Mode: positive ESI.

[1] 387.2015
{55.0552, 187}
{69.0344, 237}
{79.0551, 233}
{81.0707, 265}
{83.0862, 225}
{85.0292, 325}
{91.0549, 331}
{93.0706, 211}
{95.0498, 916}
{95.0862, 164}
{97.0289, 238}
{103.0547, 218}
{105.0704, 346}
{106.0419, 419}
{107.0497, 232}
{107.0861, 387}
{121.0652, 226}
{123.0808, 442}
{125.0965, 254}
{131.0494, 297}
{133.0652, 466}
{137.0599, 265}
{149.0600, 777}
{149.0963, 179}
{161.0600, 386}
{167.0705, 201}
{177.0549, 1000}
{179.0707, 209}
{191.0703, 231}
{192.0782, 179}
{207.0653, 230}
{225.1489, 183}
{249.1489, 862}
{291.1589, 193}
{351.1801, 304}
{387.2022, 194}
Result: Ion C19H31O8+, likely [M+H]+ of C19H30O8; structure open. Estimated probability 0.90. Collision energy 27.5.
Annotated peaks: 387.2022 precursor; 351.1801 C19H27O6+ loss of 2 H2O; 291.1589 C17H23O4+ loss of C2H8O4; 249.1489 C15H21O3+; 225.1489 C13H21O3+; 207.0653 C11H11O4+; 192.0782 C11H12O3+•; 191.0703 C11H11O3+; 179.0707 C10H11O3+; 177.0549 C10H9O3+; 167.0705 C9H11O3+; 161.0600 C10H9O2+; 149.0963 C10H13O+; 149.0600 C9H9O2+; 137.0599 C8H9O2+; 133.0652 C9H9O+; 131.0494 C9H7O+; 125.0965 C8H13O+; 123.0808 C8H11O+; 121.0652 C8H9O+; 107.0861 C8H11+; 107.0497 C7H7O+; 106.0419 C7H6O+•; 105.0704 C8H9+; 103.0547 C8H7+; 97.0289 C5H5O2+; 95.0862 C7H11+; 95.0498 C6H7O+; 93.0706 C7H9+; 91.0549 C7H7+; 85.0292 C4H5O2+; 83.0862 C6H11+; 81.0707 C6H9+; 79.0551 C6H7+; 69.0344 C4H5O+; 55.0552 C4H7+

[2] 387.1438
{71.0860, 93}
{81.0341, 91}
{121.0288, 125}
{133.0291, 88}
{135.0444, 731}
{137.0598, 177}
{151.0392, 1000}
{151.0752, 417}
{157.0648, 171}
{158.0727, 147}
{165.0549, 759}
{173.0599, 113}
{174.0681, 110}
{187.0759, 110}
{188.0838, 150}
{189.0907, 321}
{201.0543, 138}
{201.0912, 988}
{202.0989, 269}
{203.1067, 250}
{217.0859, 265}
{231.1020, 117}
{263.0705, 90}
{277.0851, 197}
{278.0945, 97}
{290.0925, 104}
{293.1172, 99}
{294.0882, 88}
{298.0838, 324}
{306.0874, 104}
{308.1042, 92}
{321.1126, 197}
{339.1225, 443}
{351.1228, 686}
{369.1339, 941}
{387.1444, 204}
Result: Ion C21H23O7+, likely [M+H]+ of C21H22O7; structure open. Estimated probability 0.81. Collision energy 27.5.
Annotated peaks: 387.1444 precursor; 369.1339 C21H21O6+ loss of H2O; 351.1228 C21H19O5+ loss of 2 H2O; 339.1225 C20H19O5+ loss of CH4O2; 321.1126 C20H17O4+ loss of CH6O3; 298.0838 C17H14O5+•; 293.1172 C19H17O3+ loss of C2H6O4; 231.1020 C14H15O3+; 217.0859 C13H13O3+; 203.1067 C13H15O2+; 202.0989 C13H14O2+•; 201.0912 C13H13O2+; 201.0543 C12H9O3+; 189.0907 C12H13O2+; 188.0838 C12H12O2+•; 187.0759 C12H11O2+; 174.0681 C11H10O2+•; 173.0599 C11H9O2+; 165.0549 C9H9O3+; 158.0727 C11H10O+•; 157.0648 C11H9O+; 151.0752 C9H11O2+; 151.0392 C8H7O3+; 137.0598 C8H9O2+; 135.0444 C8H7O2+; 133.0291 C8H5O2+; 121.0288 C7H5O2+; 81.0341 C5H5O+; 71.0860 C5H11+

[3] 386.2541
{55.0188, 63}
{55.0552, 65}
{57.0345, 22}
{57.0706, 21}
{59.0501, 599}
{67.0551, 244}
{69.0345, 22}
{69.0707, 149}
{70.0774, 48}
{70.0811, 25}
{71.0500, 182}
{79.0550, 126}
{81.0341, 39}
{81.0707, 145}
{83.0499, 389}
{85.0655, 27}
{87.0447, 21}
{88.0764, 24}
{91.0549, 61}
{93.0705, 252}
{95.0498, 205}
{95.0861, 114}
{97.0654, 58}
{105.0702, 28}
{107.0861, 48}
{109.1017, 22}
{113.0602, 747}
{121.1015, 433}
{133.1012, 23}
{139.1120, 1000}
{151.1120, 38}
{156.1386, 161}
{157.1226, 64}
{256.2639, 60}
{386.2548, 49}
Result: Ion C20H36NO6+, likely [M+NH4]+ of C20H32O6; structure open. Estimated probability 0.84. Collision energy 27.5.
Annotated peaks: 386.2548 precursor; 256.2639 C16H34NO+; 157.1226 C9H17O2+; 156.1386 C9H18NO+; 139.1120 C9H15O+; 121.1015 C9H13+; 113.0602 C6H9O2+; 107.0861 C8H11+; 97.0654 C6H9O+; 95.0861 C7H11+; 95.0498 C6H7O+; 93.0705 C7H9+; 91.0549 C7H7+; 83.0499 C5H7O+; 81.0707 C6H9+; 79.0550 C6H7+; 71.0500 C4H7O+; 69.0707 C5H9+; 67.0551 C5H7+; 59.0501 C3H7O+; 55.0552 C4H7+; 55.0188 C3H3O+

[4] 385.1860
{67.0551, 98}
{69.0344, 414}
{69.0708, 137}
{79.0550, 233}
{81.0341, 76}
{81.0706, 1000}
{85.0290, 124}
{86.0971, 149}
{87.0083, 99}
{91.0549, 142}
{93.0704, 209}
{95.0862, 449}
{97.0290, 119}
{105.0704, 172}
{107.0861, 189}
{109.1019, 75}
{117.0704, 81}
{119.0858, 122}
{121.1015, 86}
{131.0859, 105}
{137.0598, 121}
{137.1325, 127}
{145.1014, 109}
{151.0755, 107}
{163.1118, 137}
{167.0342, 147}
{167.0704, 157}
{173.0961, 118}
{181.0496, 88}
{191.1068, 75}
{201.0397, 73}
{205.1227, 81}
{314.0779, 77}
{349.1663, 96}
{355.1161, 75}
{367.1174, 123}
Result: Low-mass fragments fit 163.1118 C11H15O+, 145.1014 C11H13+, 137.1325 C10H17+, 131.0859 C10H11+, 121.1015 C9H13+, 119.0858 C9H11+, 117.0704 C9H9+, 109.1019 C8H13+, 107.0861 C8H11+, 105.0704 C8H9+, 97.0290 C5H5O2+, 95.0862 C7H11+, 93.0704 C7H9+, 91.0549 C7H7+, 87.0083 C3H3O3+, 86.0971 C5H12N+, 85.0290 C4H5O2+, 81.0706 C6H9+, 81.0341 C5H5O+, 79.0550 C6H7+. No confident formula. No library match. Collision energy 27.5.

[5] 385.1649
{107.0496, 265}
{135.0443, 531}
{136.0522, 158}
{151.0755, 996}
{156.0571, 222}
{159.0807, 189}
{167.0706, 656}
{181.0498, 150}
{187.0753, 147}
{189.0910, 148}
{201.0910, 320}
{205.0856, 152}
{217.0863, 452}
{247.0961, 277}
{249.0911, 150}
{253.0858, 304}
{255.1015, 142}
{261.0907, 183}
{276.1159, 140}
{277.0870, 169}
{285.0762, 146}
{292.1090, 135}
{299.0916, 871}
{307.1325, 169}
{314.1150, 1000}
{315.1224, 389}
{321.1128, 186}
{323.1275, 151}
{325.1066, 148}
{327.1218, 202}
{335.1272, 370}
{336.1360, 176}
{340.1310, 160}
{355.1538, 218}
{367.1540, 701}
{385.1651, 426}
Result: Tentatively COc1ccc(C2OCC3C(c4cc(OC)c(O)c(OC)c4)OCC23)cc1OC or a related isomer (C22H26O7, [M+H-H2O]+). Estimated probability 0.52. Collision energy 27.5.
Annotated peaks: 385.1651 precursor; 367.1540 C22H23O5+ loss of H2O; 355.1538 C21H23O5+ loss of CH2O; 340.1310 C20H20O5+•; 336.1360 C21H20O4+•; 323.1275 C20H19O4+ loss of C2H6O2; 321.1128 C20H17O4+ loss of C2H8O2; 314.1150 C18H18O5+•; 299.0916 C17H15O5+ loss of C5H10O; 285.0762 C16H13O5+; 276.1159 C19H16O2+•; 255.1015 C16H15O3+; 253.0858 C16H13O3+; 249.0911 C17H13O2+; 247.0961 C14H15O4+; 217.0863 C13H13O3+; 205.0856 C12H13O3+; 201.0910 C13H13O2+; 189.0910 C12H13O2+; 187.0753 C12H11O2+; 181.0498 C9H9O4+; 167.0706 C9H11O3+; 159.0807 C11H11O+; 156.0571 C11H8O+•; 151.0755 C9H11O2+; 136.0522 C8H8O2+•; 135.0443 C8H7O2+; 107.0496 C7H7O+
Chance of each structure for C22H26O7 [M+H-H2O]+: COc1ccc(C2OCC3C(c4cc(OC)c(O)c(OC)c4)OCC23)cc1OC, p=0.13; not listed, p=0.87

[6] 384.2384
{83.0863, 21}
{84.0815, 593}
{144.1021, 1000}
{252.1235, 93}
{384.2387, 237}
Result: Ion formula probably C20H34NO6+. This spectrum alone may not be enough to confirm it. Estimated probability 0.69. Collision energy 27.5.
Annotated peaks: 384.2387 precursor; 252.1235 C13H18NO4+

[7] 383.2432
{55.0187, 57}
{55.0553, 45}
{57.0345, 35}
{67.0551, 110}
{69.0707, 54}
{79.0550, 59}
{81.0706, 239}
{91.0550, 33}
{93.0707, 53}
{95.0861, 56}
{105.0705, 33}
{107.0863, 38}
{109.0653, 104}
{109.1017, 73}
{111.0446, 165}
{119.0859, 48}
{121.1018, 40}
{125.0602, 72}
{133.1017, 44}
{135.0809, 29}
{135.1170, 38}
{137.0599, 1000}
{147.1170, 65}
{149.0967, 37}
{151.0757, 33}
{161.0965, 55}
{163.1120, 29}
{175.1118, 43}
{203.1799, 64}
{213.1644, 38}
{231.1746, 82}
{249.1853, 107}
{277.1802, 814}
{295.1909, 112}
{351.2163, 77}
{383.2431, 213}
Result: Ion C21H35O6+, likely [M+H]+ of C21H34O6; structure open. Estimated probability 0.81. Collision energy 27.5.
Annotated peaks: 383.2431 precursor; 351.2163 C20H31O5+ loss of CH4O; 295.1909 C17H27O4+ loss of C4H8O2; 277.1802 C17H25O3+; 249.1853 C16H25O2+; 231.1746 C16H23O+; 203.1799 C15H23+; 175.1118 C12H15O+; 161.0965 C11H13O+; 147.1170 C11H15+; 137.0599 C8H9O2+; 133.1017 C10H13+; 125.0602 C7H9O2+; 121.1018 C9H13+; 119.0859 C9H11+; 111.0446 C6H7O2+; 109.1017 C8H13+; 109.0653 C7H9O+; 95.0861 C7H11+; 93.0707 C7H9+; 81.0706 C6H9+; 79.0550 C6H7+; 69.0707 C5H9+; 67.0551 C5H7+; 55.0553 C4H7+; 55.0187 C3H3O+

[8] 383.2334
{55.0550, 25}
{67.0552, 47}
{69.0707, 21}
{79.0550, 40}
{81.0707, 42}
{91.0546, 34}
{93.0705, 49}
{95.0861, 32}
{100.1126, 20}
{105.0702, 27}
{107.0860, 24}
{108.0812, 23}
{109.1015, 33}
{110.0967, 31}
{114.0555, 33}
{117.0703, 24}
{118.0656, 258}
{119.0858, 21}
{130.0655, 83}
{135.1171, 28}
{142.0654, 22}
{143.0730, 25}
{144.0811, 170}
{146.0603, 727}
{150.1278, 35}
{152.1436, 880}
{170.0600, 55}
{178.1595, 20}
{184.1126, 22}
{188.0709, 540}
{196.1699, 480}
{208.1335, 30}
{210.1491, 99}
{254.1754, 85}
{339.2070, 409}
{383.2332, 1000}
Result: Ion C23H31N2O3+, likely [M+H]+ of C23H30N2O3; structure open. Estimated probability 0.89. Collision energy 27.5.
Annotated peaks: 383.2332 precursor; 339.2070 C21H27N2O2+ loss of C2H4O; 254.1754 C14H24NO3+; 210.1491 C12H20NO2+; 196.1699 C12H22NO+; 188.0709 C11H10NO2+; 170.0600 C11H8NO+; 152.1436 C10H18N+; 146.0603 C9H8NO+; 144.0811 C10H10N+; 130.0655 C9H8N+; 118.0656 C8H8N+; 93.0705 C7H9+; 81.0707 C6H9+; 79.0550 C6H7+; 67.0552 C5H7+

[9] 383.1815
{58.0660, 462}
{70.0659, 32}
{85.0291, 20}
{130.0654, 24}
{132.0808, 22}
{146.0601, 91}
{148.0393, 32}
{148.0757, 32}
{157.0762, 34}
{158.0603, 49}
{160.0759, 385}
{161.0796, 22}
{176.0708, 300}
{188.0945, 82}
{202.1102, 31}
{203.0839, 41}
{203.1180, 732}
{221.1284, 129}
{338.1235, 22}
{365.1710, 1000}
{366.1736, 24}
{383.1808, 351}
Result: Ion C18H27N2O7+, likely [M+H]+ of C18H26N2O7; structure open. Estimated probability 0.79. Collision energy 27.5.
Annotated peaks: 383.1808 precursor; 365.1710 C18H25N2O6+ loss of H2O; 221.1284 C12H17N2O2+; 203.1180 C12H15N2O+; 176.0708 C10H10NO2+; 160.0759 C10H10NO+; 158.0603 C10H8NO+; 146.0601 C9H8NO+; 58.0660 C3H8N+

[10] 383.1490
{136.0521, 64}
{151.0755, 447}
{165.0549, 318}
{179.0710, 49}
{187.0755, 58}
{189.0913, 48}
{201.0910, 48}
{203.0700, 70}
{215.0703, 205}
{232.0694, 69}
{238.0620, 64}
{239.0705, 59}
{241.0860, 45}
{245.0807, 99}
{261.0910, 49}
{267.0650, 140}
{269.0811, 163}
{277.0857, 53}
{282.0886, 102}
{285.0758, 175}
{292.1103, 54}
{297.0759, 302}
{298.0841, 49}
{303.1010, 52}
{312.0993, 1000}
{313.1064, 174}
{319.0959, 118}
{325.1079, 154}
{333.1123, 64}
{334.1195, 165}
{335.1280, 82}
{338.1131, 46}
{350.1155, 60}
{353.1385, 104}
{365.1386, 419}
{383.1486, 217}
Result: Likely COc1ccc(C2OCC3C(c4cc(OC)c5c(c4)OCO5)OCC23)cc1OC or a close isomer (C22H24O7, [M+H-H2O]+). Estimated probability 0.74. Collision energy 27.5.
Annotated peaks: 383.1486 precursor; 365.1386 C22H21O5+ loss of H2O; 353.1385 C21H21O5+ loss of CH2O; 335.1280 C21H19O4+ loss of CH4O2; 333.1123 C21H17O4+ loss of CH6O2; 325.1079 C19H17O5+ loss of C3H6O; 312.0993 C18H16O5+•; 297.0759 C17H13O5+ loss of C5H10O; 285.0758 C16H13O5+ loss of C6H10O; 282.0886 C17H14O4+•; 277.0857 C18H13O3+; 269.0811 C16H13O4+; 267.0650 C16H11O4+; 261.0910 C18H13O2+; 245.0807 C14H13O4+; 241.0860 C15H13O3+; 239.0705 C15H11O3+; 215.0703 C13H11O3+; 203.0700 C12H11O3+; 201.0910 C13H13O2+; 189.0913 C12H13O2+; 187.0755 C12H11O2+; 179.0710 C10H11O3+; 165.0549 C9H9O3+; 151.0755 C9H11O2+
Chance of each structure for C22H24O7 [M+H-H2O]+: COc1ccc(C2OCC3C(c4cc(OC)c5c(c4)OCO5)OCC23)cc1OC, p=0.29; COc1ccc(C2OCC3C(c4ccc5c(c4OC)OCO5)OCC23)cc1OC, p=0.04; not listed, p=0.67

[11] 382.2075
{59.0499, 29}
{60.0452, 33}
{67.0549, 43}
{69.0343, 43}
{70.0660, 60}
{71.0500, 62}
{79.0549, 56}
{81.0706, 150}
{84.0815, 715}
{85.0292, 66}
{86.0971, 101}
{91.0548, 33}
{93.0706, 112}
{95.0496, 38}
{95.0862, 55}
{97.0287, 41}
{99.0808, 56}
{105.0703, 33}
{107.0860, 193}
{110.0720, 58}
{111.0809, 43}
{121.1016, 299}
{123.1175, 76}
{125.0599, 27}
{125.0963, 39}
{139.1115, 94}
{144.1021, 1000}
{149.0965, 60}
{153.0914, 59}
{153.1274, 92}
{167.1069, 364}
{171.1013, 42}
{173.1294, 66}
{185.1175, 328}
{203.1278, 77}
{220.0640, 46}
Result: Ion formula probably C16H32NO9+. Estimated probability 0.88. Collision energy 27.5.
Annotated peaks: 203.1278 C10H19O4+; 185.1175 C10H17O3+; 171.1013 C9H15O3+; 167.1069 C10H15O2+; 153.1274 C10H17O+; 153.0914 C9H13O2+; 149.0965 C10H13O+; 139.1115 C9H15O+; 123.1175 C9H15+; 121.1016 C9H13+; 111.0809 C7H11O+; 107.0860 C8H11+; 99.0808 C6H11O+; 97.0287 C5H5O2+; 95.0862 C7H11+; 93.0706 C7H9+; 85.0292 C4H5O2+; 81.0706 C6H9+; 79.0549 C6H7+; 71.0500 C4H7O+; 69.0343 C4H5O+; 67.0549 C5H7+

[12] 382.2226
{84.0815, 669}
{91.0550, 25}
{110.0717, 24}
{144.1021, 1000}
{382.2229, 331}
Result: Ion formula probably C20H32NO6+. Estimated probability 0.66. Collision energy 27.5.
Annotated peaks: 382.2229 precursor; 144.1021 C7H14NO2+; 84.0815 C5H10N+

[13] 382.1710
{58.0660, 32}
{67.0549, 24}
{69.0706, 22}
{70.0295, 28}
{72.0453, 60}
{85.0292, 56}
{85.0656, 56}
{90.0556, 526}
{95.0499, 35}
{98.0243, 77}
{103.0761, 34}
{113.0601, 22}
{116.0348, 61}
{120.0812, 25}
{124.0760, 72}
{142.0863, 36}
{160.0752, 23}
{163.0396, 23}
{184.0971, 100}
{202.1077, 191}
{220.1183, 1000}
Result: Tentatively CC(C)(COC1OC(CO)C(O)C(O)C1O)C(O)C(=O)NCCC(=O)O or a related isomer (C15H27NO10, [M+H]+). Estimated probability 0.67. Collision energy 27.5.
Annotated peaks: 220.1183 C9H18NO5+; 202.1077 C9H16NO4+; 184.0971 C9H14NO3+; 124.0760 C7H10NO+; 116.0348 C4H6NO3+; 98.0243 C4H4NO2+; 90.0556 C3H8NO2+; 85.0656 C5H9O+; 85.0292 C4H5O2+; 72.0453 C3H6NO+
Chance of each structure for C15H27NO10 [M+H]+: CC(C)(COC1OC(CO)C(O)C(O)C1O)C(O)C(=O)NCCC(=O)O, p=0.23; not listed, p=0.77

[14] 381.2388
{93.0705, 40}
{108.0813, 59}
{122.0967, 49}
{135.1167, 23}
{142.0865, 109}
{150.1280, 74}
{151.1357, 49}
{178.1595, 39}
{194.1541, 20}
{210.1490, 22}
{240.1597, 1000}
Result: Ranked ion formulas (unconfirmed): C20H33N2O5+ 0.81. The first would be C20H32N2O5 as [M+H]+. Under C20H33N2O5+: fragment formulas: 240.1597 C13H22NO3+, 150.1280 C10H16N+, 142.0865 C7H12NO2+, 122.0967 C8H12N+, 108.0813 C7H10N+, 93.0705 C7H9+. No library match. Collision energy 27.5.

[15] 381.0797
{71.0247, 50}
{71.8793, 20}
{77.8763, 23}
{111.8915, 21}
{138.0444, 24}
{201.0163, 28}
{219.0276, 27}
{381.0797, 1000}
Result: Ion formula probably C15H18NaO10+. Collision energy 27.5.

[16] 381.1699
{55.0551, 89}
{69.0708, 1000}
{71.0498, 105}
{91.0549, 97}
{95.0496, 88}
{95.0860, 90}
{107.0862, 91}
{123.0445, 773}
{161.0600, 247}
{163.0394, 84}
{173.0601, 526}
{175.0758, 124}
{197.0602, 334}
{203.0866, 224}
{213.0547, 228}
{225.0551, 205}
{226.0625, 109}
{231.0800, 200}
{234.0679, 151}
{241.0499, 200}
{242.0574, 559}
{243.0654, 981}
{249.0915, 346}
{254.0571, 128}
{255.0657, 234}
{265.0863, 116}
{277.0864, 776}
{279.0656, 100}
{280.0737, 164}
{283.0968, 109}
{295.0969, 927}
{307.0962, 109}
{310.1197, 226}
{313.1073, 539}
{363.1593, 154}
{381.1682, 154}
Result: Ion C23H25O5+, likely [M+H]+ of C23H24O5; structure open. Estimated probability 0.71. Collision energy 27.5.
Annotated peaks: 381.1682 precursor; 363.1593 C23H23O4+ loss of H2O; 313.1073 C18H17O5+ loss of C5H8; 310.1197 C19H18O4+•; 307.0962 C19H15O4+ loss of C4H10O; 295.0969 C18H15O4+ loss of C5H10O; 283.0968 C17H15O4+ loss of C6H10O; 280.0737 C17H12O4+•; 279.0656 C17H11O4+; 277.0864 C18H13O3+; 265.0863 C17H13O3+; 255.0657 C15H11O4+; 254.0571 C15H10O4+•; 249.0915 C17H13O2+; 243.0654 C14H11O4+; 242.0574 C14H10O4+•; 241.0499 C14H9O4+; 234.0679 C16H10O2+•; 226.0625 C14H10O3+•; 225.0551 C14H9O3+; 213.0547 C13H9O3+; 203.0866 C16H11+; 197.0602 C13H9O2+; 175.0758 C11H11O2+; 173.0601 C11H9O2+; 163.0394 C9H7O3+; 161.0600 C10H9O2+; 123.0445 C7H7O2+; 107.0862 C8H11+; 95.0860 C7H11+; 95.0496 C6H7O+; 91.0549 C7H7+; 71.0498 C4H7O+; 69.0708 C5H9+; 55.0551 C4H7+

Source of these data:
Source given for the study: Zanthoxylum armatum
Mass spectrometer: Q Exactive
Project: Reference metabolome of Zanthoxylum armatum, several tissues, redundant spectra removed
